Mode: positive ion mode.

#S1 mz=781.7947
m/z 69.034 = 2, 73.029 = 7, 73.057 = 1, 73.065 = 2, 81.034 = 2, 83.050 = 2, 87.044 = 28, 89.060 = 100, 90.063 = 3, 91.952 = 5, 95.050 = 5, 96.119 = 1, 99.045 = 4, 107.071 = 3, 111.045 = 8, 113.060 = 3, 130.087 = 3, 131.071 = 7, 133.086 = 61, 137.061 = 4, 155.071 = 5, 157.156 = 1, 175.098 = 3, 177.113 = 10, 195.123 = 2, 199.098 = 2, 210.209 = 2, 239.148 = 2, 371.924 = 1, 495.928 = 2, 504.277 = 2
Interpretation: Unassigned. tR 73 s. Energy setting: 27.5.

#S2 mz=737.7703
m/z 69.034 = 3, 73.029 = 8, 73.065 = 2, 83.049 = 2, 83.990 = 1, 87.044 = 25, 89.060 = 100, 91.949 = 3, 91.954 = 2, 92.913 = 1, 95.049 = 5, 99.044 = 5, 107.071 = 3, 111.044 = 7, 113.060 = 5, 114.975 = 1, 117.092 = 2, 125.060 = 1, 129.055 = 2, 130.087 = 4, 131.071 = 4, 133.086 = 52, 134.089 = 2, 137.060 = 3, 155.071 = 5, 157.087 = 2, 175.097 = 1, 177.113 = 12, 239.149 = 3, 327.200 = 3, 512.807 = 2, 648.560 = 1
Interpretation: No annotation. tR 73 s. Energy setting: 27.5.

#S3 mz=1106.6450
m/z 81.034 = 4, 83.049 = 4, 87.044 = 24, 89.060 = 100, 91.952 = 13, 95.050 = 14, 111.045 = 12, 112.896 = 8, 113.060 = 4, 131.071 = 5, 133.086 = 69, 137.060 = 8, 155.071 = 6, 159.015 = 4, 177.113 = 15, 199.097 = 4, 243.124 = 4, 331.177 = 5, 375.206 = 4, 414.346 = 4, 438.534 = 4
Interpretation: Not annotated. tR 75 s. Energy setting: 27.5.

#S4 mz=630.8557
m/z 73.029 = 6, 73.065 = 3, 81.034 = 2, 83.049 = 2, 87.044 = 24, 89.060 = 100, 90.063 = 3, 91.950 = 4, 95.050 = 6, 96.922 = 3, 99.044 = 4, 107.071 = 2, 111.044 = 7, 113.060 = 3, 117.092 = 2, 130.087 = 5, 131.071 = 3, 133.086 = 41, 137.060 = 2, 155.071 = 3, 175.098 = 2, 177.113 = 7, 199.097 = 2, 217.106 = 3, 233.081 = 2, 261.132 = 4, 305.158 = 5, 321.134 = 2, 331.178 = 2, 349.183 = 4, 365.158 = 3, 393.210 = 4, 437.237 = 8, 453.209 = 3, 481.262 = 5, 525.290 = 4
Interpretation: Unknown. The spectrum may be mixed. tR 75 s. Energy setting: 27.5.

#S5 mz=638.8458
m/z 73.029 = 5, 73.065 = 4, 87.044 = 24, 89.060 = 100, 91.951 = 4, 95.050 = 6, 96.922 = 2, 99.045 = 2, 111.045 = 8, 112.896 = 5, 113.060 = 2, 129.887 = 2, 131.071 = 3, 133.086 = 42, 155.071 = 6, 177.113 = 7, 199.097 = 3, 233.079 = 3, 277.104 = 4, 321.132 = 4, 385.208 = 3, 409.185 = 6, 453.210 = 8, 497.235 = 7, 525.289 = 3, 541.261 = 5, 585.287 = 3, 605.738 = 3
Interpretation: Not annotated. tR 75 s. Energy setting: 27.5.

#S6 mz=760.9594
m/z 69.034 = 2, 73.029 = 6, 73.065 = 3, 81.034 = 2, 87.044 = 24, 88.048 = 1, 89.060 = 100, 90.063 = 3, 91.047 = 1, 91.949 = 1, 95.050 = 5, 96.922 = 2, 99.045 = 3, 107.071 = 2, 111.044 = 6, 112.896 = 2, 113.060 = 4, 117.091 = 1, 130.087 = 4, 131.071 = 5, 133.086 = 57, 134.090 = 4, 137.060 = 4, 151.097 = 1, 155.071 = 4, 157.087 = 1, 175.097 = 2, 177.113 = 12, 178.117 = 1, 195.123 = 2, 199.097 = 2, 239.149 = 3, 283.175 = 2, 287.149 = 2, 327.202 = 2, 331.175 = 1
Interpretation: Not annotated. tR 78 s. Energy setting: 27.5.

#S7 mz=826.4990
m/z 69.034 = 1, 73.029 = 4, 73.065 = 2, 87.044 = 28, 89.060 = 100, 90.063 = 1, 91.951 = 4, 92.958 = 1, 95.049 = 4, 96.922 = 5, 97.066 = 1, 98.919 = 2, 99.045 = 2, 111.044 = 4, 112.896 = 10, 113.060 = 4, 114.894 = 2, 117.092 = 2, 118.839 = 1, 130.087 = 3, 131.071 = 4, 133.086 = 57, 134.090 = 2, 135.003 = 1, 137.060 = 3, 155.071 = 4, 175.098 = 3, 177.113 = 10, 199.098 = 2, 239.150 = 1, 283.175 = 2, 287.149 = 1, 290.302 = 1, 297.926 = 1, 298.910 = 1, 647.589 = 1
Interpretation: Likely multiply charged ion. This ion alone may not settle the call. (p = 0.90) The spectrum may be mixed. tR 78 s. Energy setting: 27.5.

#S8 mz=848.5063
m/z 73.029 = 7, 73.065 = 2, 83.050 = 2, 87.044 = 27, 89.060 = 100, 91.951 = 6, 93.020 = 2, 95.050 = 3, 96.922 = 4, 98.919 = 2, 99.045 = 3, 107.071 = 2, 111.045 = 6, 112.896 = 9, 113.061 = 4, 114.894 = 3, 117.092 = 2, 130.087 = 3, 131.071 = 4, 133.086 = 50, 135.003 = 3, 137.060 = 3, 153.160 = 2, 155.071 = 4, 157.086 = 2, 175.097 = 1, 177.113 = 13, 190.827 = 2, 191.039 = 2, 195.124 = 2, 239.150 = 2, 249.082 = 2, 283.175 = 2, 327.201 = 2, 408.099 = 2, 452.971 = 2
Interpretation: Likely multiply charged ion. This ion alone may not settle the call. (p = 0.90) The spectrum may be mixed. tR 78 s. Energy setting: 27.5.

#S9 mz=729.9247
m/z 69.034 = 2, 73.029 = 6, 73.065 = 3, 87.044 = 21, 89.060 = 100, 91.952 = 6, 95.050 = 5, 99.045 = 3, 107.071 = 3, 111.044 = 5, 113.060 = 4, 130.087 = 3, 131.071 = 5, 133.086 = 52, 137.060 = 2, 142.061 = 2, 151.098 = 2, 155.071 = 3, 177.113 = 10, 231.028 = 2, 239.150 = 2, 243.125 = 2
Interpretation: No confident match or formula. The spectrum may be mixed. tR 79 s. Energy setting: 27.5.

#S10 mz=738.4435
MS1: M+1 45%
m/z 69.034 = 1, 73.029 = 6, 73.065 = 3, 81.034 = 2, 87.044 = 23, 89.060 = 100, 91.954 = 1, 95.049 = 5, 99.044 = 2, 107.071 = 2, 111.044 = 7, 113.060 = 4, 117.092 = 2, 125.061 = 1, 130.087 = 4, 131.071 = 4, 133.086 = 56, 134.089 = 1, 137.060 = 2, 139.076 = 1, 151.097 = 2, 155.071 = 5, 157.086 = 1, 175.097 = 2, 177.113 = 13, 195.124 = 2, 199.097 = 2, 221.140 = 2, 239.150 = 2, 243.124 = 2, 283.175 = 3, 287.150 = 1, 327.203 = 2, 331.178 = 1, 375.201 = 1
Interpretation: Candidate ion formulas, none certain: C39H64NO12+ (score 0.22, explains 100%). tR 80 s. Energy setting: 27.5.

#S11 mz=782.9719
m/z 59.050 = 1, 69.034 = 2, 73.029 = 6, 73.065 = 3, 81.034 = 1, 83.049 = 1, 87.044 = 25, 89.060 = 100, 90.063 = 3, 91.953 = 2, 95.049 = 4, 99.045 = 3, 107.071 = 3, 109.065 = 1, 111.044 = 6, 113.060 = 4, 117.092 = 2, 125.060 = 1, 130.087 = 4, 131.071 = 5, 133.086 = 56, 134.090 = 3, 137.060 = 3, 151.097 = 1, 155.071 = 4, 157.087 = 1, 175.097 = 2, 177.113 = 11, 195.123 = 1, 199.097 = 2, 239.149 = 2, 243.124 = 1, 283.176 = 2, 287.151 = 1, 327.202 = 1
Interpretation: No confident match or formula. tR 80 s. Energy setting: 27.5.

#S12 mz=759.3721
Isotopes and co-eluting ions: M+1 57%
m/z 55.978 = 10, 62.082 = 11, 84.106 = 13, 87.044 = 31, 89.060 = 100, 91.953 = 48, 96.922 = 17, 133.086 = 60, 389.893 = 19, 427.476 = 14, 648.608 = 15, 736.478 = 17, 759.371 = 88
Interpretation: Likely multiply charged ion. This ion alone may not settle the call. (p = 0.90). tR 80 s. Energy setting: 27.5.

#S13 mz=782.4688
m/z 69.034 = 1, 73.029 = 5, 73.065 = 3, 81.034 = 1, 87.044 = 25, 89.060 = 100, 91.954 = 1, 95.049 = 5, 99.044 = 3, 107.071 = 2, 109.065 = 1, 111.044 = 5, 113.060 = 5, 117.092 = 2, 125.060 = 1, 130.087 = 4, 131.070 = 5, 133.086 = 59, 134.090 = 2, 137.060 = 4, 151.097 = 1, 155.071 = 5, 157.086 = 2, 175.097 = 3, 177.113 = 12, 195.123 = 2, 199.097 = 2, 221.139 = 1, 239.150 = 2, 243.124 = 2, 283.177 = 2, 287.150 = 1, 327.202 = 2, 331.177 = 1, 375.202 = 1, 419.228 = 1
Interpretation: No confident match or formula. The spectrum may be mixed. tR 81 s. Energy setting: 27.5.

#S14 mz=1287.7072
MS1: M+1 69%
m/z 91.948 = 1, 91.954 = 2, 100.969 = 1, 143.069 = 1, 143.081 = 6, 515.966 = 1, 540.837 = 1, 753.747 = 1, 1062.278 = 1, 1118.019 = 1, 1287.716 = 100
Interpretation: Best ion formula, uncertain: C56H112NaO30+. This ion alone may not settle the call. tR 81 s. Energy setting: 27.5.

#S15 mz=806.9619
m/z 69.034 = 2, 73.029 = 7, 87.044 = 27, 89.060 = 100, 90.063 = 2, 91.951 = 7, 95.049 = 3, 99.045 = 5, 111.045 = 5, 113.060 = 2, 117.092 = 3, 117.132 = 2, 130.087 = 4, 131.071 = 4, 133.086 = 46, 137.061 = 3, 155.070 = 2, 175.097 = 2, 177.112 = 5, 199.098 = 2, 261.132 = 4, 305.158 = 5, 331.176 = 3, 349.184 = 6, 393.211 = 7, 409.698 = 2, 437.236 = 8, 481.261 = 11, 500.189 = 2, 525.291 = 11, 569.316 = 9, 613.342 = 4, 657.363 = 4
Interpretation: Likely multiply charged ion. This ion alone may not settle the call. (p = 0.90) The spectrum may be mixed. tR 81 s. Energy setting: 27.5.

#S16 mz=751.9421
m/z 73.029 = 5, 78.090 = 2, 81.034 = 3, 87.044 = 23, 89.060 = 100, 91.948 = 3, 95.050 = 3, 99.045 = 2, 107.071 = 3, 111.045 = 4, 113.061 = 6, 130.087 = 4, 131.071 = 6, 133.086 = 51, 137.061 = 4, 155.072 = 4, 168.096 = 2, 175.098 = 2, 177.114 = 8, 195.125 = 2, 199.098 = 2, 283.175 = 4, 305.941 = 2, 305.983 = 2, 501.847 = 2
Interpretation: Not annotated. The spectrum may be mixed. tR 86 s. Energy setting: 27.5.

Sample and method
Acquired on: Thermo Q Exactive Orbitrap
Run type: pooled QC
This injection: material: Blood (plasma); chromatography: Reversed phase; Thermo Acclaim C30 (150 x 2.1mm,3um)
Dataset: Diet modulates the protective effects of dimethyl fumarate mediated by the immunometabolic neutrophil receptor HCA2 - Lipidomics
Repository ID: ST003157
